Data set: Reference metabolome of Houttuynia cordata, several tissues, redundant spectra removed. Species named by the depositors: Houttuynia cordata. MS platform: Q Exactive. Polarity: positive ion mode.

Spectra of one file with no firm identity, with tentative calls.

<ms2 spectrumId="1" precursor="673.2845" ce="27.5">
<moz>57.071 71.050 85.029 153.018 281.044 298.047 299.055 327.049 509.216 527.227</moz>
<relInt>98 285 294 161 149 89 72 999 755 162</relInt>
<ann>"C4H9+" "C4H7O+" "C4H5O2+" "C7H5O4+" "C16H9O5+" "" "C16H11O6+" "C17H11O7+" "C29H33O8+" "C29H35O9+"</ann>
</ms2>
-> Ion C35H45O13+, likely [M+H]+ of C35H44O13; structure open. Confidence 0.87.

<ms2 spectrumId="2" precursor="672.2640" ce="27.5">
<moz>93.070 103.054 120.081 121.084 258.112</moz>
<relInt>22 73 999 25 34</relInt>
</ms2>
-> Small ions: 120.081 C8H10N+, 103.054 C8H7+. Formula candidates: C34H42NO13+ 0.44. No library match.

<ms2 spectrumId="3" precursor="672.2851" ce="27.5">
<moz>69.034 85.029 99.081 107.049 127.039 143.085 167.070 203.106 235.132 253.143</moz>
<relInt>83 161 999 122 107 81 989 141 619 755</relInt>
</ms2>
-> Formula candidates: C31H46NO15+ 0.82. The first would be C31H42O15 as [M+NH4]+. Assuming C31H46NO15+: fragment formulas: 253.143 C14H21O4+, 235.132 C14H19O3+, 203.106 C13H15O2+, 167.070 C9H11O3+, 143.085 C11H11+, 127.039 C6H7O3+, 107.049 C7H7O+, 99.081 C6H11O+, 85.029 C4H5O2+, 69.034 C4H5O+. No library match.
